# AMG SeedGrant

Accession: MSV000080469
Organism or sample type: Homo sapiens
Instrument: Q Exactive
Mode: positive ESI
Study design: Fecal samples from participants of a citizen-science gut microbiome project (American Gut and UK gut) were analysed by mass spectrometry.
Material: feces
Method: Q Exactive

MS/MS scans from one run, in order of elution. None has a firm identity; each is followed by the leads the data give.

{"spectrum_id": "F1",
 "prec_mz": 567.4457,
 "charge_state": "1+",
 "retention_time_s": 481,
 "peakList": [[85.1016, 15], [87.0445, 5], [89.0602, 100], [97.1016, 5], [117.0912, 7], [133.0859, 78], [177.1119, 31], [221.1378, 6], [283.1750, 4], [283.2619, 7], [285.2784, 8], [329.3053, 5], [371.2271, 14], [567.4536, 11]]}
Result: Small ions: 133.0859 C6H13O3+, 117.0912 C6H13O2+, 89.0602 C4H9O2+, 85.1016 C6H13+. Formula: undetermined. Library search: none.

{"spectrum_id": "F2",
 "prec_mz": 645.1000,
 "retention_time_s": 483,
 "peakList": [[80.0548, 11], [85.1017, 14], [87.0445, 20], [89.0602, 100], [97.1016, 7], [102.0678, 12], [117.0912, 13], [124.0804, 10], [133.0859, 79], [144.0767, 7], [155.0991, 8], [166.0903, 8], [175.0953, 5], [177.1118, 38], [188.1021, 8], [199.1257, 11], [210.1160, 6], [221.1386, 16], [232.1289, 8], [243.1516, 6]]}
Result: Small ions: 144.0767 C5H10N3O2+, 133.0859 C6H13O3+, 117.0912 C6H13O2+, 97.1016 C7H13+, 89.0602 C4H9O2+, 87.0445 C4H7O2+, 85.1017 C6H13+. Formula: undetermined. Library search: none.

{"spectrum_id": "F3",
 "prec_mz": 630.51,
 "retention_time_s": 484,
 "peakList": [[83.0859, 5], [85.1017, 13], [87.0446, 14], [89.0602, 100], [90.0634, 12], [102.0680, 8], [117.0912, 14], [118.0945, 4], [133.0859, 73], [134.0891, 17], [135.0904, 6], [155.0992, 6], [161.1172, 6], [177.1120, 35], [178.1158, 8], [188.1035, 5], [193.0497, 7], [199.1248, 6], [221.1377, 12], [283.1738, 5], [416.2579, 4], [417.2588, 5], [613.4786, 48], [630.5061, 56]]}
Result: Small ions: 161.1172 C8H17O3+, 133.0859 C6H13O3+, 117.0912 C6H13O2+, 89.0602 C4H9O2+, 87.0446 C4H7O2+, 85.1017 C6H13+. Formula: undetermined. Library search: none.

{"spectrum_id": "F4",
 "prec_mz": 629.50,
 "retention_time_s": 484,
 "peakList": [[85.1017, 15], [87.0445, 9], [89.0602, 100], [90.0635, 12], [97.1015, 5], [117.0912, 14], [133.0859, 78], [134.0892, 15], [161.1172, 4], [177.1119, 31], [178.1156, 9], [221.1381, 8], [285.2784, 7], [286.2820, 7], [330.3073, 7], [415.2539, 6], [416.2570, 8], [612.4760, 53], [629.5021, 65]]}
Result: Likely formula C32H66O10 ([M+NH4]+, ion C32H70NO10+). Likely class: Organooxygen compounds. What was isolated is the M+1 isotope of that ion.

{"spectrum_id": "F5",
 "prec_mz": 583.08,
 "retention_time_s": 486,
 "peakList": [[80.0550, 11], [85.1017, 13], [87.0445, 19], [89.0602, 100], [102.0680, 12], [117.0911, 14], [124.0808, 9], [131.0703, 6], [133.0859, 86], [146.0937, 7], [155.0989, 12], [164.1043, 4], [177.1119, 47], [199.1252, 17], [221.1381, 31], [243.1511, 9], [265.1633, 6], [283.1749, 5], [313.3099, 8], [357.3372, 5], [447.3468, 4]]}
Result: Small ions: 133.0859 C6H13O3+, 131.0703 C6H11O3+, 117.0911 C6H13O2+, 89.0602 C4H9O2+, 87.0445 C4H7O2+, 85.1017 C6H13+. Formula: undetermined. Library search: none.

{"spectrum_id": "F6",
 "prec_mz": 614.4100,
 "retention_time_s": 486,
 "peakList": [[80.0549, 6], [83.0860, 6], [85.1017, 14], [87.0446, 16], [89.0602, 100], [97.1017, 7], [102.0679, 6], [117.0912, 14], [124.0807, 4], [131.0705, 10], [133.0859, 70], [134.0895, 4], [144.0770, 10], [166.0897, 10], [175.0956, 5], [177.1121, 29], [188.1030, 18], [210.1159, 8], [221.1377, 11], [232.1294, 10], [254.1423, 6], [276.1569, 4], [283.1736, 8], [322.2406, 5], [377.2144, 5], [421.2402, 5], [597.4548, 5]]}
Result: Small ions: 133.0859 C6H13O3+, 131.0705 C6H11O3+, 117.0912 C6H13O2+, 97.1017 C7H13+, 89.0602 C4H9O2+, 87.0446 C4H7O2+, 85.1017 C6H13+, 83.0860 C6H11+. Formula: undetermined. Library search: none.

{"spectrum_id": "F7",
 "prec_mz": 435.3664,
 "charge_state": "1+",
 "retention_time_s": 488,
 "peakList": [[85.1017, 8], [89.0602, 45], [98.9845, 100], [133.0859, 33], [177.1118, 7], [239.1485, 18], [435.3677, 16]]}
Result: Small ions: 133.0859 C6H13O3+, 89.0602 C4H9O2+, 85.1017 C6H13+. Formula: undetermined. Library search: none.

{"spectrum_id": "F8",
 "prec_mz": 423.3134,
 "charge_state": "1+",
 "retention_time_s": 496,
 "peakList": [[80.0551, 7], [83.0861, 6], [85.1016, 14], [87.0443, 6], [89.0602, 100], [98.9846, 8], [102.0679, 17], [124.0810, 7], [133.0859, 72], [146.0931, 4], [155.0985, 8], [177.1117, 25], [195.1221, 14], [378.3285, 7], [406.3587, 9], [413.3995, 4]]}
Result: Small ions: 133.0859 C6H13O3+, 89.0602 C4H9O2+, 87.0443 C4H7O2+, 85.1016 C6H13+, 83.0861 C6H11+. Formula: undetermined. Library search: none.
